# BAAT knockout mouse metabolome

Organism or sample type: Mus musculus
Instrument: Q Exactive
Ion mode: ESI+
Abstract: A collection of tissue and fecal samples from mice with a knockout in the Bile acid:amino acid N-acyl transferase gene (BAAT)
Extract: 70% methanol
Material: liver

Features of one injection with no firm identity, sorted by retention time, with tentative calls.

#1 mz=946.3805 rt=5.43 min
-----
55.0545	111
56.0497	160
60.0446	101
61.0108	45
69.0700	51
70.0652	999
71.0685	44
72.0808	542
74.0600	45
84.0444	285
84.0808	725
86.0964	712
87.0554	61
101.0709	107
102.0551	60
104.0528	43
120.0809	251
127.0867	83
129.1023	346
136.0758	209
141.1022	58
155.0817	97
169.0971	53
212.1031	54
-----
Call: Small ions: 169.0971 C8H13N2O2+, 155.0817 C7H11N2O2+, 141.1022 C7H13N2O+, 136.0758 C8H10NO+, 127.0867 C6H11N2O+, 102.0551 C4H8NO2+, 101.0709 C4H9N2O+, 87.0554 C3H7N2O+, 86.0964 C5H12N+, 84.0808 C5H10N+, 84.0444 C4H6NO+, 72.0808 C4H10N+, 70.0652 C4H8N+, 69.0700 C5H9+, 60.0446 C2H6NO+, 56.0497 C3H6N+, 55.0545 C4H7+. Often a marker: 136.0758 (tyrosine immonium), 86.0964 (leucine or isoleucine immonium), 84.0808 (lysine or pipecolate immonium); isomers are possible.

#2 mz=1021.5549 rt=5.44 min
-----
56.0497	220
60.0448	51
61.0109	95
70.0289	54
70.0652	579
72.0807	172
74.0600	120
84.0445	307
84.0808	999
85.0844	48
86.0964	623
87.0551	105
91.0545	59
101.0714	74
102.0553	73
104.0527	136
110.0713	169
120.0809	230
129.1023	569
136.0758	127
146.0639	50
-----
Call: Small ions: 136.0758 C8H10NO+, 110.0713 C5H8N3+, 102.0553 C4H8NO2+, 101.0714 C4H9N2O+, 91.0545 C7H7+, 87.0551 C3H7N2O+, 86.0964 C5H12N+, 84.0808 C5H10N+, 84.0445 C4H6NO+, 74.0600 C3H8NO+, 72.0807 C4H10N+, 70.0652 C4H8N+, 70.0289 C3H4NO+, 60.0448 C2H6NO+, 56.0497 C3H6N+. Often a marker: 110.0713 (histidine immonium), 86.0964 (leucine or isoleucine immonium), 84.0808 (lysine or pipecolate immonium); isomers are possible.

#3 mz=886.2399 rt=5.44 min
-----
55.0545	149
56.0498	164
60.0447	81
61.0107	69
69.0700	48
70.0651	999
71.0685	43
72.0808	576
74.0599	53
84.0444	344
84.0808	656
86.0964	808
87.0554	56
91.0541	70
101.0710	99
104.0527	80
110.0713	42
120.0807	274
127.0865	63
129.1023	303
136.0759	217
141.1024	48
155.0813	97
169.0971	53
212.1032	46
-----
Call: Small ions: 169.0971 C8H13N2O2+, 155.0813 C7H11N2O2+, 136.0759 C8H10NO+, 127.0865 C6H11N2O+, 101.0710 C4H9N2O+, 91.0541 C7H7+, 87.0554 C3H7N2O+, 86.0964 C5H12N+, 84.0808 C5H10N+, 84.0444 C4H6NO+, 74.0599 C3H8NO+, 72.0808 C4H10N+, 70.0651 C4H8N+, 60.0447 C2H6NO+, 56.0498 C3H6N+, 55.0545 C4H7+. Often a marker: 136.0759 (tyrosine immonium), 86.0964 (leucine or isoleucine immonium), 84.0808 (lysine or pipecolate immonium); isomers are possible.

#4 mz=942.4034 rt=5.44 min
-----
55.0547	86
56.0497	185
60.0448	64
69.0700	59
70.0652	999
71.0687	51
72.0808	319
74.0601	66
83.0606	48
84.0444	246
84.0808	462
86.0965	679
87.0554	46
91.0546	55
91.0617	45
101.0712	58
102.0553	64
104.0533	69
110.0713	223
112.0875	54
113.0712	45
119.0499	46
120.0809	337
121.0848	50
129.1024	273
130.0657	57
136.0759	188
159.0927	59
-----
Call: Small ions: 136.0759 C8H10NO+, 130.0657 C9H8N+, 110.0713 C5H8N3+, 102.0553 C4H8NO2+, 101.0712 C4H9N2O+, 91.0546 C7H7+, 86.0965 C5H12N+, 84.0808 C5H10N+, 84.0444 C4H6NO+, 74.0601 C3H8NO+, 72.0808 C4H10N+, 70.0652 C4H8N+, 69.0700 C5H9+, 60.0448 C2H6NO+, 56.0497 C3H6N+, 55.0547 C4H7+. Often a marker: 136.0759 (tyrosine immonium), 110.0713 (histidine immonium), 86.0965 (leucine or isoleucine immonium); isomers are possible.

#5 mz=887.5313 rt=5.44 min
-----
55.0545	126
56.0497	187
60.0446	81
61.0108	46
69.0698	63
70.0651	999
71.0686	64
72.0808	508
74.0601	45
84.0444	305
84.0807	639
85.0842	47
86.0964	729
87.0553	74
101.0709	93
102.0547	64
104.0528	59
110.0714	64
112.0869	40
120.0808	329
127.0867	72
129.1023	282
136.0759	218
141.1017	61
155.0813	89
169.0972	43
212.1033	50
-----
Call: Small ions: 155.0813 C7H11N2O2+, 136.0759 C8H10NO+, 127.0867 C6H11N2O+, 110.0714 C5H8N3+, 102.0547 C4H8NO2+, 101.0709 C4H9N2O+, 87.0553 C3H7N2O+, 86.0964 C5H12N+, 84.0807 C5H10N+, 84.0444 C4H6NO+, 72.0808 C4H10N+, 70.0651 C4H8N+, 69.0698 C5H9+, 60.0446 C2H6NO+, 56.0497 C3H6N+, 55.0545 C4H7+. Often a marker: 136.0759 (tyrosine immonium), 86.0964 (leucine or isoleucine immonium), 84.0807 (lysine or pipecolate immonium); isomers are possible.

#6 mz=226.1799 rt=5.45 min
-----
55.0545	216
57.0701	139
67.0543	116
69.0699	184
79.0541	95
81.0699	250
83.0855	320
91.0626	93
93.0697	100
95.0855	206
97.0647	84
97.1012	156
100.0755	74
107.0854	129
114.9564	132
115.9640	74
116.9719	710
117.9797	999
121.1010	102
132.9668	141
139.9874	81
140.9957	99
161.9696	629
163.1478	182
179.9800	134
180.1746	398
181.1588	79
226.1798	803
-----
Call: Tentative composition C13H24NO2+.

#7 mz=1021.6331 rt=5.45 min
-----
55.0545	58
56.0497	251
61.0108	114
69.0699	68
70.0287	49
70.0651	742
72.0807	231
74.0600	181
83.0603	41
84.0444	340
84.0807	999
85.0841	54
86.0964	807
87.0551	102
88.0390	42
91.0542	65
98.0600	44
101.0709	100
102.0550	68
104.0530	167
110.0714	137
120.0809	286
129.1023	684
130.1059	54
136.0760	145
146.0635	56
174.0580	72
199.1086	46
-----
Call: Small ions: 136.0760 C8H10NO+, 110.0714 C5H8N3+, 102.0550 C4H8NO2+, 101.0709 C4H9N2O+, 91.0542 C7H7+, 87.0551 C3H7N2O+, 86.0964 C5H12N+, 84.0807 C5H10N+, 84.0444 C4H6NO+, 74.0600 C3H8NO+, 72.0807 C4H10N+, 70.0651 C4H8N+, 69.0699 C5H9+, 56.0497 C3H6N+, 55.0545 C4H7+. Often a marker: 86.0964 (leucine or isoleucine immonium), 84.0807 (lysine or pipecolate immonium), 84.0444 (glutamate or glutamine fragment); isomers are possible.

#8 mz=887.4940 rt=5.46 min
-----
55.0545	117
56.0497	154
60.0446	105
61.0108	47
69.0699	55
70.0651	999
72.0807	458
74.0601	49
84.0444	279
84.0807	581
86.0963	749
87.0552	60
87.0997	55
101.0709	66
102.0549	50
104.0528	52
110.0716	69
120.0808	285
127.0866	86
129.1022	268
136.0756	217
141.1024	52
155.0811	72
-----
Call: Small ions: 155.0811 C7H11N2O2+, 141.1024 C7H13N2O+, 136.0756 C8H10NO+, 127.0866 C6H11N2O+, 110.0716 C5H8N3+, 102.0549 C4H8NO2+, 101.0709 C4H9N2O+, 87.0552 C3H7N2O+, 86.0963 C5H12N+, 84.0807 C5H10N+, 84.0444 C4H6NO+, 72.0807 C4H10N+, 70.0651 C4H8N+, 69.0699 C5H9+, 60.0446 C2H6NO+, 56.0497 C3H6N+, 55.0545 C4H7+. Often a marker: 136.0756 (tyrosine immonium), 86.0963 (leucine or isoleucine immonium), 84.0807 (lysine or pipecolate immonium); isomers are possible.

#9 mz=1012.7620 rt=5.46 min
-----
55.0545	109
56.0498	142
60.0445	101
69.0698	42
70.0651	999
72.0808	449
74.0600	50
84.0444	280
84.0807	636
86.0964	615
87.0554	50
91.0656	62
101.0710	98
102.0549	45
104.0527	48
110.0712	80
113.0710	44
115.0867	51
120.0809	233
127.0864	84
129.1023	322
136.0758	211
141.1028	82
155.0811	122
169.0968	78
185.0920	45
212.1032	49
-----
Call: Small ions: 155.0811 C7H11N2O2+, 141.1028 C7H13N2O+, 136.0758 C8H10NO+, 127.0864 C6H11N2O+, 115.0867 C5H11N2O+, 110.0712 C5H8N3+, 101.0710 C4H9N2O+, 87.0554 C3H7N2O+, 86.0964 C5H12N+, 84.0807 C5H10N+, 84.0444 C4H6NO+, 72.0808 C4H10N+, 70.0651 C4H8N+, 60.0445 C2H6NO+, 56.0498 C3H6N+, 55.0545 C4H7+. Often a marker: 136.0758 (tyrosine immonium), 86.0964 (leucine or isoleucine immonium), 84.0807 (lysine or pipecolate immonium); isomers are possible.

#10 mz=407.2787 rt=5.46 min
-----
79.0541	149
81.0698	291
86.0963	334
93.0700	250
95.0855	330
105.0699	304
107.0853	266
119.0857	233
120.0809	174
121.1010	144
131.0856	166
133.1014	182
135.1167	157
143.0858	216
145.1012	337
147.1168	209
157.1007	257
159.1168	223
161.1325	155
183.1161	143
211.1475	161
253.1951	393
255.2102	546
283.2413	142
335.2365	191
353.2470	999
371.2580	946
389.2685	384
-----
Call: Precursor loses H2O to 389.2685, 2 H2O to 371.2580, 3 H2O to 353.2470. Small ions: 161.1325 C12H17+, 159.1168 C12H15+, 157.1007 C12H13+, 147.1168 C11H15+, 145.1012 C11H13+, 143.0858 C11H11+, 135.1167 C10H15+, 133.1014 C10H13+, 131.0856 C10H11+, 121.1010 C9H13+, 119.0857 C9H11+, 107.0853 C8H11+, 105.0699 C8H9+, 95.0855 C7H11+, 93.0700 C7H9+, 86.0963 C5H12N+, 81.0698 C6H9+, 79.0541 C6H7+. Often a marker: 86.0963 (leucine or isoleucine immonium); isomers are possible.

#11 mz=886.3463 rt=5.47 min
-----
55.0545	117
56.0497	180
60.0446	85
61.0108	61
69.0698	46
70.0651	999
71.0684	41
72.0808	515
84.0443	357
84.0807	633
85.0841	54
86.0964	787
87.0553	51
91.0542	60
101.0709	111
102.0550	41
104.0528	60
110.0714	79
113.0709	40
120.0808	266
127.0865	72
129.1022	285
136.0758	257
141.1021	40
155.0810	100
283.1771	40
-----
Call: Small ions: 136.0758 C8H10NO+, 127.0865 C6H11N2O+, 110.0714 C5H8N3+, 101.0709 C4H9N2O+, 91.0542 C7H7+, 87.0553 C3H7N2O+, 86.0964 C5H12N+, 84.0807 C5H10N+, 84.0443 C4H6NO+, 72.0808 C4H10N+, 70.0651 C4H8N+, 60.0446 C2H6NO+, 56.0497 C3H6N+, 55.0545 C4H7+. Often a marker: 136.0758 (tyrosine immonium), 86.0964 (leucine or isoleucine immonium), 84.0807 (lysine or pipecolate immonium); isomers are possible.

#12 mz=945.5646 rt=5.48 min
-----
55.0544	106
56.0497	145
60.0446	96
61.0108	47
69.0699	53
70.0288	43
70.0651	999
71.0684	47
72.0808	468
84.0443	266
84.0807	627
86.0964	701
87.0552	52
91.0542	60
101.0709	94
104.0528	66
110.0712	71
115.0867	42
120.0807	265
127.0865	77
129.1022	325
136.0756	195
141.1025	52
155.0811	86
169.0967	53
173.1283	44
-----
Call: Small ions: 155.0811 C7H11N2O2+, 141.1025 C7H13N2O+, 136.0756 C8H10NO+, 127.0865 C6H11N2O+, 110.0712 C5H8N3+, 101.0709 C4H9N2O+, 91.0542 C7H7+, 87.0552 C3H7N2O+, 86.0964 C5H12N+, 84.0807 C5H10N+, 84.0443 C4H6NO+, 72.0808 C4H10N+, 70.0651 C4H8N+, 69.0699 C5H9+, 60.0446 C2H6NO+, 56.0497 C3H6N+, 55.0544 C4H7+. Often a marker: 136.0756 (tyrosine immonium), 86.0964 (leucine or isoleucine immonium), 84.0807 (lysine or pipecolate immonium); isomers are possible.

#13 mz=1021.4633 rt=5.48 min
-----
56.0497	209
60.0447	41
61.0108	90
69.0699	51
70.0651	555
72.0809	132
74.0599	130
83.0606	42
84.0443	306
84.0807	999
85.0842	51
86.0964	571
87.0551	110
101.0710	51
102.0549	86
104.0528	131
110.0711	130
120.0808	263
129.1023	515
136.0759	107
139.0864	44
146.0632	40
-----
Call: Small ions: 136.0759 C8H10NO+, 110.0711 C5H8N3+, 102.0549 C4H8NO2+, 101.0710 C4H9N2O+, 87.0551 C3H7N2O+, 86.0964 C5H12N+, 84.0807 C5H10N+, 84.0443 C4H6NO+, 74.0599 C3H8NO+, 72.0809 C4H10N+, 70.0651 C4H8N+, 69.0699 C5H9+, 56.0497 C3H6N+. Often a marker: 86.0964 (leucine or isoleucine immonium), 84.0807 (lysine or pipecolate immonium), 84.0443 (glutamate or glutamine fragment); isomers are possible.

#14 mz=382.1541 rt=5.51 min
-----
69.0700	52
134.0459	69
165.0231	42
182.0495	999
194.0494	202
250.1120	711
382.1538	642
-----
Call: Likely CSc1nc(NCC=C(C)C)c2ncn(C3OC(CO)C(O)C3O)c2n1 (C16H23N5O4S, [M+H]+).
Annotated peaks: m/z 69.0700 C5H9+ (piece *CC=C(C)C); m/z 134.0459 C5H4N5+; m/z 165.0231 C6H5N4S+; m/z 182.0495 C6H8N5S+; m/z 194.0494 C7H8N5S+; m/z 250.1120 C11H16N5S+ (piece *n1cnc2c(NCC=C(C)C)nc(SC)nc21); m/z 382.1538 C16H24N5O4S+ precursor
Structure candidates for C16H23N5O4S [M+H]+, most likely first: CSc1nc(NCC=C(C)C)c2ncn(C3OC(CO)C(O)C3O)c2n1, p=0.78; none of these, p=0.22

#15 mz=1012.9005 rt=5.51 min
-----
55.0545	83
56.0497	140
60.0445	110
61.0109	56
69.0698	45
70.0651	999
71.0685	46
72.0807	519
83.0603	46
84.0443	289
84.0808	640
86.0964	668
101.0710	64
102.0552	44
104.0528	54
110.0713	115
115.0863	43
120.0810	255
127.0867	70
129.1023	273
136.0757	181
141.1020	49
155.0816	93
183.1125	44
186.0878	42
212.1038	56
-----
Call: Small ions: 155.0816 C7H11N2O2+, 136.0757 C8H10NO+, 127.0867 C6H11N2O+, 110.0713 C5H8N3+, 101.0710 C4H9N2O+, 86.0964 C5H12N+, 84.0808 C5H10N+, 84.0443 C4H6NO+, 72.0807 C4H10N+, 70.0651 C4H8N+, 60.0445 C2H6NO+, 56.0497 C3H6N+, 55.0545 C4H7+. Often a marker: 136.0757 (tyrosine immonium), 86.0964 (leucine or isoleucine immonium), 84.0808 (lysine or pipecolate immonium); isomers are possible.

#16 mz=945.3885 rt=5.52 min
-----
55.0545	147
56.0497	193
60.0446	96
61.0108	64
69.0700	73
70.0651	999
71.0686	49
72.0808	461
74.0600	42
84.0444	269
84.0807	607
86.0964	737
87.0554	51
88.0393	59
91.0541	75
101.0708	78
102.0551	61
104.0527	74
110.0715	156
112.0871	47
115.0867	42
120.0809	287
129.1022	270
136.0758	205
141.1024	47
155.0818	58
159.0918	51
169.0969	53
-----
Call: Small ions: 169.0969 C8H13N2O2+, 159.0918 C10H11N2+, 155.0818 C7H11N2O2+, 136.0758 C8H10NO+, 110.0715 C5H8N3+, 102.0551 C4H8NO2+, 101.0708 C4H9N2O+, 91.0541 C7H7+, 88.0393 C3H6NO2+, 87.0554 C3H7N2O+, 86.0964 C5H12N+, 84.0807 C5H10N+, 84.0444 C4H6NO+, 72.0808 C4H10N+, 70.0651 C4H8N+, 69.0700 C5H9+, 60.0446 C2H6NO+, 56.0497 C3H6N+, 55.0545 C4H7+. Often a marker: 136.0758 (tyrosine immonium), 110.0715 (histidine immonium), 86.0964 (leucine or isoleucine immonium); isomers are possible.

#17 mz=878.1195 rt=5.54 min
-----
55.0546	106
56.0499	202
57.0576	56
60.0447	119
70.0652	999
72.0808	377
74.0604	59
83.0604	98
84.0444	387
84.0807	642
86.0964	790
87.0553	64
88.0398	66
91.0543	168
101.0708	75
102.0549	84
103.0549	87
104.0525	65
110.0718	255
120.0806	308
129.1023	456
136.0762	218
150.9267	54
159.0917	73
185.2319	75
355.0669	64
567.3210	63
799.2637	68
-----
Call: Small ions: 159.0917 C10H11N2+, 136.0762 C8H10NO+, 102.0549 C4H8NO2+, 101.0708 C4H9N2O+, 91.0543 C7H7+, 88.0398 C3H6NO2+, 87.0553 C3H7N2O+, 86.0964 C5H12N+, 84.0807 C5H10N+, 84.0444 C4H6NO+, 83.0604 C4H7N2+, 74.0604 C3H8NO+, 72.0808 C4H10N+, 70.0652 C4H8N+, 60.0447 C2H6NO+, 56.0499 C3H6N+, 55.0546 C4H7+. Often a marker: 136.0762 (tyrosine immonium), 91.0543 (benzyl or tropylium), 86.0964 (leucine or isoleucine immonium); isomers are possible.

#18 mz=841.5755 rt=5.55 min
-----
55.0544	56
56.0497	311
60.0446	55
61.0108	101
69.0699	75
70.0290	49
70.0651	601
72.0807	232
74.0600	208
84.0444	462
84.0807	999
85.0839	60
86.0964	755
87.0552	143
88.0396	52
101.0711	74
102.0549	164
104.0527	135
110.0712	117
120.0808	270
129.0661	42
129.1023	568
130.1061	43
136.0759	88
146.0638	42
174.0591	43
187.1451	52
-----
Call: Small ions: 136.0759 C8H10NO+, 110.0712 C5H8N3+, 102.0549 C4H8NO2+, 101.0711 C4H9N2O+, 88.0396 C3H6NO2+, 87.0552 C3H7N2O+, 86.0964 C5H12N+, 84.0807 C5H10N+, 84.0444 C4H6NO+, 74.0600 C3H8NO+, 72.0807 C4H10N+, 70.0651 C4H8N+, 69.0699 C5H9+, 60.0446 C2H6NO+, 56.0497 C3H6N+, 55.0544 C4H7+. Often a marker: 86.0964 (leucine or isoleucine immonium), 84.0807 (lysine or pipecolate immonium), 84.0444 (glutamate or glutamine fragment); isomers are possible.

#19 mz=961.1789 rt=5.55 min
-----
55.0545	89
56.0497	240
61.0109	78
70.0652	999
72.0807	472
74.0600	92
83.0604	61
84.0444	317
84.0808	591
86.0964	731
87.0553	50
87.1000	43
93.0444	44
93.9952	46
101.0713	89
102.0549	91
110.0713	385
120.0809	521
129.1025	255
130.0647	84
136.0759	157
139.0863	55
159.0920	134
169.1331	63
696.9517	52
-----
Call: Small ions: 159.0920 C10H11N2+, 139.0863 C7H11N2O+, 136.0759 C8H10NO+, 130.0647 C9H8N+, 110.0713 C5H8N3+, 102.0549 C4H8NO2+, 101.0713 C4H9N2O+, 87.0553 C3H7N2O+, 86.0964 C5H12N+, 84.0808 C5H10N+, 84.0444 C4H6NO+, 83.0604 C4H7N2+, 74.0600 C3H8NO+, 72.0807 C4H10N+, 70.0652 C4H8N+, 56.0497 C3H6N+, 55.0545 C4H7+. Often a marker: 136.0759 (tyrosine immonium), 110.0713 (histidine immonium), 86.0964 (leucine or isoleucine immonium); isomers are possible.
